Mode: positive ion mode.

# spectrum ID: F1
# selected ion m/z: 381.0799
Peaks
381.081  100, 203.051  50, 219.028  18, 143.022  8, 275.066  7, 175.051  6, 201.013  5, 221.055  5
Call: Best ion formula, uncertain: C15H18NaO10+. RT = 15 s

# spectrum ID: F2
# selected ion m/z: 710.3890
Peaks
347.186  100 = C20H27O5+, 369.167  56, 301.179  28 = C19H25O3+, 348.189  21, 329.175  13 = C20H25O4+, 367.152  8, 387.177  7, 302.184  6,
364.214  5, 365.134  4, 319.189  3, 349.192  3, 370.173  3
Call: Best ion formula, uncertain: C40H56NO10+. Another ion of the same compound would help confirm this. RT = 346 s

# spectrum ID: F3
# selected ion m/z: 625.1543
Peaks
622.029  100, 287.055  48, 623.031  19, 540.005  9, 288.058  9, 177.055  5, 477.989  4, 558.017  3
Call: The ion is C31H29O14+. This scan alone may not settle the call. Much of the strong signal is not assigned to this ion. RT = 263 s

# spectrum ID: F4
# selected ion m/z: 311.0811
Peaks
156.077  100 = C6H10N3O2+ (piece *Nc1cc(OC)nc(OC)n1), 156.011  38 = C6H6NO2S+ (piece *S(=O)(=O)c1ccc(N)cc1), 108.044  36 = C6H6NO+, 92.050  19 = C6H6N+ (piece *c1ccc(N)cc1), 311.081  16 = C12H15N4O4S+ (precursor), 245.104  11 = C12H13N4O2+, 154.061  10 = C6H8N3O2+ (piece *Nc1cc(OC)nc(OC)n1), 155.068  9,
218.023  8 = C6H8N3O4S+ (piece *S(=O)(=O)Nc1cc(OC)nc(OC)n1), 173.059  7, 157.079  6, 110.059  4 = C6H8NO+, 141.054  4 = C7H9O3+, 127.050  4, 230.079  4, 147.043  4
Call: Likely Sulfadimethoxine, COc1cc(NS(=O)(=O)c2ccc(N)cc2)nc(OC)n1 (C12H14N4O4S, [M+H]+). Class: Benzene and substituted derivatives. RT = 264 s.
Chance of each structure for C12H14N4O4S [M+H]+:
Sulfadimethoxine, COc1cc(NS(=O)(=O)c2ccc(N)cc2)nc(OC)n1 (79%)
sulphamoprine, COc1cc(OC)nc(NS(=O)(=O)c2ccc(N)cc2)n1 (9%)
Sulfadoxine, COc1ncnc(NS(=O)(=O)c2ccc(N)cc2)c1OC (5%)
other (7%)

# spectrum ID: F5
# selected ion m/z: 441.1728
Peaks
441.174  100 = C19H30NaO10+ (precursor), 439.157  81, 395.168  67 = C18H28NaO8+, 397.182  66 = C18H30NaO8+, 289.052  48 = C9H14NaO9+, 353.159  30 = C18H25O7+, 177.055  19 = C10H9O3+, 396.171  18,
398.186  16, 355.167  15, 163.039  8 = C9H7O3+, 245.059  7, 377.165  6, 227.053  6 = C8H12NaO6+, 145.028  6 = C9H5O2+, 178.057  6,
290.058  6, 191.109  5, 439.237  4
Call: Likely formula C19H30O10 ([M+Na]+, ion C19H30NaO10+). RT = 241 s

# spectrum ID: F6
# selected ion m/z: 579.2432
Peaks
331.190  100 = C20H27O4+, 285.184  77 = C19H25O2+, 303.198  22, 332.194  20, 286.188  18, 289.147  13, 243.139  12 = C16H19O2+, 231.145  10,
313.181  10 = C20H25O3+, 191.108  8, 163.038  8, 159.029  7 = C6H7O5+, 331.151  6, 165.090  6 = C10H13O2+, 287.062  6 = C8H15O11+, 177.054  6,
267.171  5, 341.184  5, 333.190  5 = C16H29O7+
Call: Best ion formula, uncertain: C29H39O12+. Another ion of the same compound would help confirm this. RT = 307 s

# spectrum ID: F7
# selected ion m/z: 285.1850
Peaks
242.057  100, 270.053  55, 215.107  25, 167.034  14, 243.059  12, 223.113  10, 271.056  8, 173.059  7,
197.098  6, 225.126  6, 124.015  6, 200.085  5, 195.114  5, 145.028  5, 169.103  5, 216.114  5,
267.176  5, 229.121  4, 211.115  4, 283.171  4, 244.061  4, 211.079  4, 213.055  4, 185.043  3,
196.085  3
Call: The ion is C19H25O2+. This scan alone may not settle the call. RT = 347 s

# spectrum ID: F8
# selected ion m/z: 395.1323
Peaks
395.132  100 = C17H24NaO9+ (precursor), 232.070  61 = C11H13NaO4+•, 233.077  21, 185.041  18 = C6H10NaO5+, 364.117  9, 131.086  9 = C10H11+, 237.027  6, 217.040  5
Call: Likely Syringin, COc1cc(C=CCO)cc(OC)c1OC1OC(CO)C(O)C(O)C1O or a close isomer (C17H24O9, [M+Na]+). RT = 161 s.
Chance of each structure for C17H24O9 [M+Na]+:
Syringin, COc1cc(C=CCO)cc(OC)c1OC1OC(CO)C(O)C(O)C1O (89%)
other (11%)

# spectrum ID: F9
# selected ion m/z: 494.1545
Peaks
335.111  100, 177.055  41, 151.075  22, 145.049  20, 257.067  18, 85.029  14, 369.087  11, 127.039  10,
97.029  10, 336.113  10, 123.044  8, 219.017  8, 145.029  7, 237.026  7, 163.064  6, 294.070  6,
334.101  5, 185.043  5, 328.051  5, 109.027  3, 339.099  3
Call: Fragments with one fitting formula: 123.044 C7H7O2+, 97.029 C5H5O2+, 85.029 C4H5O2+. RT = 209 s

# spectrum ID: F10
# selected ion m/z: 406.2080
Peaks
209.118  100 = C12H17O3+, 191.107  73 = C12H15O2+, 149.096  61 = C10H13O+, 367.107  55, 131.085  47 = C10H11+, 167.107  45 = C10H15O2+, 227.128  40 = C12H19O4+, 163.112  27 = C11H15O+,
145.101  19 = C11H13+, 210.123  16, 223.066  16, 265.075  14, 241.075  12, 192.111  12, 121.101  12 = C9H13+, 165.092  12,
283.086  12, 193.061  11, 385.117  10, 368.111  10, 214.068  9, 85.066  9 = C5H9O+, 85.028  8 = C4H5O2+, 127.039  7 = C6H7O3+,
150.097  7, 173.095  6 = C12H13O+, 119.085  6 = C9H11+, 147.081  6 = C10H11O+
Call: Likely 12:4+3O fatty acyl hexoside, O=C(O)CC1CCC(=O)C1CC=CCCOC1OC(CO)C(O)C(O)C1O or a close isomer (C18H28O9, [M+NH4]+). Class: Fatty Acyls. RT = 191 s.
Chance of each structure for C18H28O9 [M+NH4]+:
12:4+3O fatty acyl hexoside, O=C(O)CC1CCC(=O)C1CC=CCCOC1OC(CO)C(O)C(O)C1O (11%)
CC=CC(CC1C(=O)CCC1CC(=O)O)OC1OC(CO)C(O)C(O)C1O (6%)
beta-Glucopyranosyl-11-hydroxyjasmonic acid, CC(C=CCC1C(=O)CCC1CC(=O)O)OC1OC(CO)C(O)C(O)C1O (4%)
O=C(O)CC1CCC(=O)C1CC=CCCOC1C(CO)OC(O)C(O)C1O (3%)
other (76%)

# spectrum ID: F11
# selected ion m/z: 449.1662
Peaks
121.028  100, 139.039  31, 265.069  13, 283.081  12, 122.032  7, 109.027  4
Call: Formula candidates: C20H25N4O8+ (100% of fragment height). RT = 106 s

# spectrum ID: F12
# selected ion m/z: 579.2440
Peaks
331.190  100 = C20H27O4+, 285.185  87 = C19H25O2+, 332.195  21, 303.195  14 = C19H27O3+, 289.146  14, 286.187  14, 243.138  13 = C16H19O2+, 231.137  13,
191.107  6 = C12H15O2+, 313.181  6, 333.201  5, 219.138  4 = C14H19O2+, 287.193  4, 304.198  4, 205.120  3, 127.039  3
Call: Best ion formula, uncertain: C29H39O12+. RT = 339 s

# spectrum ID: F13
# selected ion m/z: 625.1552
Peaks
317.066  100 = C16H13O7+, 622.029  28, 318.069  18, 147.044  8 = C9H7O2+, 302.042  7, 623.032  5, 540.007  3
Call: Tentatively Petunidin 3-(6''-p-coumarylglucoside), COc1cc(-c2[o+]c3cc(O)cc(O)c3cc2OC2OC(COC(=O)C=Cc3ccc(O)cc3)C(O)C(O)C2O)cc(O)c1O or a related isomer (C31H29O14, [M]+). Class: Flavonoids. RT = 272 s.
Chance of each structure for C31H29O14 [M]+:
Petunidin 3-(6''-p-coumarylglucoside), COc1cc(-c2[o+]c3cc(O)cc(O)c3cc2OC2OC(COC(=O)C=Cc3ccc(O)cc3)C(O)C(O)C2O)cc(O)c1O (30%)
other (70%)

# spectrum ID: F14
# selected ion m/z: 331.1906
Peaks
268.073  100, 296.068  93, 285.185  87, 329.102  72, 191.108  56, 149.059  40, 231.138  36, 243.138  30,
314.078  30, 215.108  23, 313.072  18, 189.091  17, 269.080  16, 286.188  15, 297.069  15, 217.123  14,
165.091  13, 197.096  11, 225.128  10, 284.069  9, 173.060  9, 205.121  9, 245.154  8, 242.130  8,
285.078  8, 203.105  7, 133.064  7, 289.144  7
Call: The ion is C20H27O4+. Much of the strong signal is not assigned to this ion. RT = 385 s

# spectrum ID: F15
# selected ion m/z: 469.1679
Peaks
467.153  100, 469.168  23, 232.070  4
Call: The ion is C20H30NaO11+. This scan alone may not settle the call. RT = 199 s

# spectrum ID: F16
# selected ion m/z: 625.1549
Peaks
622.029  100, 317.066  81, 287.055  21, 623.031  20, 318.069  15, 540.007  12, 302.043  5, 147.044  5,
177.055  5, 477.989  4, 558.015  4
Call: The ion is C31H29O14+. Much of the strong signal is not assigned to this ion. RT = 274 s

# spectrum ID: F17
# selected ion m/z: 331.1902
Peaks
215.107  100 = C14H15O2+, 285.184  43 = C19H25O2+, 149.061  35 = C9H9O2+, 243.138  29 = C16H19O2+, 173.060  26 = C11H9O2+, 331.192  23 = C20H27O4+ (precursor), 229.122  12 = C15H17O2+, 216.111  12,
243.171  12, 244.144  12, 286.188  12, 105.034  11 = C7H5O+, 201.128  10, 181.085  8 = C10H13O3+, 149.097  7, 187.077  7,
217.125  7, 329.177  6, 189.093  6, 203.105  6, 133.068  6, 185.096  5 = C13H13O+, 215.143  5 = C15H19O+, 213.091  5 = C14H13O2+,
285.142  5, 197.099  5, 242.127  5, 165.092  4 = C10H13O2+
Call: Best ion formula, uncertain: C20H27O4+. This spectrum alone may not be enough to confirm it. RT = 370 s

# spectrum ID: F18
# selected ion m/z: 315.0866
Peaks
163.039  100 = C9H7O3+, 135.043  25 = C8H7O2+, 145.028  18 = C9H5O2+, 149.060  13 = C9H9O2+, 164.043  8, 117.033  7 = C8H5O+, 105.033  6 = C7H5O+, 89.039  4,
107.050  3
Call: Likely formula C17H14O6 ([M+H]+, ion C17H15O6+). RT = 292 s.
Chance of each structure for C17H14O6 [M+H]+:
3,4-Dihydroxycinnamoyl-(Z)-2-(3,4-dihydroxyphenyl)ethenol, O=C(C=Cc1ccc(O)c(O)c1)OC=Cc1ccc(O)c(O)c1 (27%)
O=C(C=Cc1ccc(O)c(O)c1)Cc1ccc(O)cc1C(=O)O (6%)
O=C(C=Cc1ccc(O)c(O)c1)OC=Cc1cc(O)cc(O)c1 (4%)
other (63%)

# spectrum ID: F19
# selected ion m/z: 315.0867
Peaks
163.039  100 = C9H7O3+, 135.044  27 = C8H7O2+, 145.028  18 = C9H5O2+, 164.043  8, 117.033  6 = C8H5O+, 149.060  5 = C9H9O2+
Call: Likely formula C17H14O6 ([M+H]+, ion C17H15O6+). RT = 302 s.
Chance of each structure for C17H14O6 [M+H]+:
3,4-Dihydroxycinnamoyl-(Z)-2-(3,4-dihydroxyphenyl)ethenol, O=C(C=Cc1ccc(O)c(O)c1)OC=Cc1ccc(O)c(O)c1 (27%)
O=C(C=Cc1ccc(O)c(O)c1)Cc1ccc(O)cc1C(=O)O (6%)
O=C(C=Cc1ccc(O)c(O)c1)OC=Cc1cc(O)cc(O)c1 (4%)
other (63%)

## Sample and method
Source given for the study: food metagenome
Acquired on: maXis
Food type: Rosemary
Setting: food
Extract: ethanol
Material: rosemary
Method: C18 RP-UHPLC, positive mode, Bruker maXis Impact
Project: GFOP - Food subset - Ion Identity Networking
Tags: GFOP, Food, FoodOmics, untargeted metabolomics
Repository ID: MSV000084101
